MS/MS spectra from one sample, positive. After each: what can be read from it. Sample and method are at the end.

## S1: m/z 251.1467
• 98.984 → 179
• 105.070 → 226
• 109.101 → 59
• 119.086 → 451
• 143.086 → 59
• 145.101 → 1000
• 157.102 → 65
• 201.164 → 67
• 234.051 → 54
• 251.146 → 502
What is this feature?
Tentative composition C15H23OS+. It comes off at 11.0 min.
Peak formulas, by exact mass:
- 251.146: precursor
- 201.164: C15H21+ (loss of H2OS)
- 157.102: C12H13+ (loss of C3H10OS)
- 145.101: C11H13+
- 143.086: C11H11+
- 119.086: C9H11+
- 109.101: C8H13+
- 105.070: C8H9+

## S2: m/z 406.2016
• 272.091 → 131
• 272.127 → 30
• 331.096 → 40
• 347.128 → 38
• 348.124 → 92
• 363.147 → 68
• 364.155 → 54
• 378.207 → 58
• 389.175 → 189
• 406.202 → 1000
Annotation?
Candidate ion formulas, none certain: C25H28NO4+ 0.78; C17H32N3O6S+ 0.19. Under C25H28NO4+: peaks explained: 389.175 C25H25O4+, 378.207 C24H28NO3+, 364.155 C22H22NO4+, 348.124 C21H18NO4+, 347.128 C22H19O4+, 272.091 C15H14NO4+. Mass differences fit NH3 to 389.175, CO to 378.207, C3H6 to 364.155, C3H9N to 347.128. It comes off at 11.2 min.

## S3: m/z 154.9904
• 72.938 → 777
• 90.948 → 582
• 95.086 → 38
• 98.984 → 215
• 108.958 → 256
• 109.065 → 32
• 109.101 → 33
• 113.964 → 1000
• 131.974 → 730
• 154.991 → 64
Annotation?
Likely inorganic or metal-containing ion. It comes off at 11.0 min.

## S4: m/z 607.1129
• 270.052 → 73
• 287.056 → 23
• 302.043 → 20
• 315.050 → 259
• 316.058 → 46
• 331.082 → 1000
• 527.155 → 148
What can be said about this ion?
Candidate ion formulas, none certain: C27H27O14S+ 0.72. If right, neutral C27H26O14S, [M+H]+. Under C27H27O14S+: fragment formulas: 527.155 C27H27O11+, 331.082 C17H15O7+, 315.050 C16H11O7+. Mass differences fit SO3 to 527.155. It comes off at 11.0 min.

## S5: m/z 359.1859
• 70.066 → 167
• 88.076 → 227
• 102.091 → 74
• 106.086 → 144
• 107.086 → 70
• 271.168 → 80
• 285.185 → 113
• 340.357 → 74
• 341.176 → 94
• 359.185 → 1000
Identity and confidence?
Mass differences fit H2O to 341.176, C2H2O3 to 285.185. By mass alone: 107.086 C8H11+, 106.086 C4H12NO2+, 88.076 C4H10NO+, 70.066 C4H8N+. Possible markers: 70.066 (proline immonium). It comes off at 11.0 min.

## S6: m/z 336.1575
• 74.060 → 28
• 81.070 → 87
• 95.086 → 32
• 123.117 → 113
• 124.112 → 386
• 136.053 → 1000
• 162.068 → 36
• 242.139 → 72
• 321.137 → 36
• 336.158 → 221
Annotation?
Tentative composition C15H27ClNO5+. It comes off at 11.3 min.
Peak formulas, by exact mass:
- 336.158: precursor
- 242.139: C12H20NO4+ (loss of C3H7ClO)
- 136.053: C5H11ClNO+
- 124.112: C8H14N+
- 123.117: C9H15+
- 81.070: C6H9+
Structure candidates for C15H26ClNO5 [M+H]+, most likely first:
- CC1(C)CC(OC(=O)CCC(=O)O)CC(C)(C)N1OCCCl (in silico) 0.15
- something else 0.85

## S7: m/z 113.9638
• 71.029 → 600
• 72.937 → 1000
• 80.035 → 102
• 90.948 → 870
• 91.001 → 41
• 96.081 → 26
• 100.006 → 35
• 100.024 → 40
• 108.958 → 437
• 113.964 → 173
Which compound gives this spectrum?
Reads as iron adduct ion (FeC2H4NO+). It comes off at 11.1 min.

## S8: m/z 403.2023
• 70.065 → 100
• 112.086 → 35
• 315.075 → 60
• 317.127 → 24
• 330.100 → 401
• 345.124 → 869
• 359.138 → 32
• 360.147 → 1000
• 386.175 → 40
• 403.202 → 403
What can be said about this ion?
Reads as iron adduct ion (FeC18H37NO5+). It comes off at 11.0 min.

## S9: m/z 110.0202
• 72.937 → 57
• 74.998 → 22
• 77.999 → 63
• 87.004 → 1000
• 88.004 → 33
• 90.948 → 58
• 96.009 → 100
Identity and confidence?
Reads as magnesium adduct ion (MgC2H4N3O+). It comes off at 11.2 min.

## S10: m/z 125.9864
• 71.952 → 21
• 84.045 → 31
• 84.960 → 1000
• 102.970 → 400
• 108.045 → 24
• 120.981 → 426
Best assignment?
Reads as calcium adduct ion (CaC3H4NO2+). It comes off at 11.2 min.

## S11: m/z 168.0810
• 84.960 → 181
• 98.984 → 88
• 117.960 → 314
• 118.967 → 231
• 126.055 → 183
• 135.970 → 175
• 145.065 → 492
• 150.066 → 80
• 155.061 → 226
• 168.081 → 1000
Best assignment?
Unassigned. It comes off at 11.1 min.

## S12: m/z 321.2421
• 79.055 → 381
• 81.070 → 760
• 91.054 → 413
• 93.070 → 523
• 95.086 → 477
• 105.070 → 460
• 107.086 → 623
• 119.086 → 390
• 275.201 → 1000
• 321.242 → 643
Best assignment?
A weak lead: FA 18:4;O ethyl ester, C20H32O3, [M+H]+. It comes off at 11.3 min.
Peak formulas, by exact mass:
- 321.242: precursor
- 275.201: C18H27O2+ (loss of C2H6O)
- 119.086: C9H11+
- 107.086: C8H11+
- 105.070: C8H9+
- 95.086: C7H11+
- 93.070: C7H9+
- 91.054: C7H7+
- 81.070: C6H9+
- 79.055: C6H7+

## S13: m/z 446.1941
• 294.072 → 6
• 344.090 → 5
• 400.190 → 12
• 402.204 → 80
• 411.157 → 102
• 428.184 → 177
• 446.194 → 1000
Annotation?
Candidate ion formulas, none certain: C25H29NNaO5+ 0.12. Mass differences fit H2O to 428.184, H2O + NH3 to 411.157, CO2 to 402.204. It comes off at 11.3 min.

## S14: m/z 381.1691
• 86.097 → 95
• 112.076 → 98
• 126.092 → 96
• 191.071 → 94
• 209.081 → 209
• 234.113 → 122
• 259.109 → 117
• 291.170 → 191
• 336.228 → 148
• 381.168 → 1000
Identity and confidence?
By mass alone: 126.092 C7H12NO+, 112.076 C6H10NO+, 86.097 C5H12N+. Possible markers: 86.097 (leucine or isoleucine immonium). It comes off at 11.1 min.

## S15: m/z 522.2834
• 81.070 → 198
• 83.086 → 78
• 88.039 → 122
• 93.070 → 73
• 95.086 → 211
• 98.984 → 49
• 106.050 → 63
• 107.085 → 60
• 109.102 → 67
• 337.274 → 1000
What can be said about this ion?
A weak lead: LPS 18:2, C24H44NO9P, [M+H]+. It comes off at 11.0 min.
Peak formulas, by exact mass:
- 337.274: C21H37O3+
- 109.102: C8H13+
- 107.085: C8H11+
- 106.050: C3H8NO3+
- 98.984: H4O4P+
- 95.086: C7H11+
- 93.070: C7H9+
- 88.039: C3H6NO2+
- 83.086: C6H11+
- 81.070: C6H9+

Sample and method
Sample origin: Solanum lycopersicum
Mass spectrometer: Q Exactive
Study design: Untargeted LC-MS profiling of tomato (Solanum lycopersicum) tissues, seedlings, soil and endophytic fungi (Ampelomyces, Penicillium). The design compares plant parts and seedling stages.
Material: Surface
Extract: moist swab (50% ethanol)
Method: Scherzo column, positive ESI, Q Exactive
Study: Tomato Endophyte Positive Mode
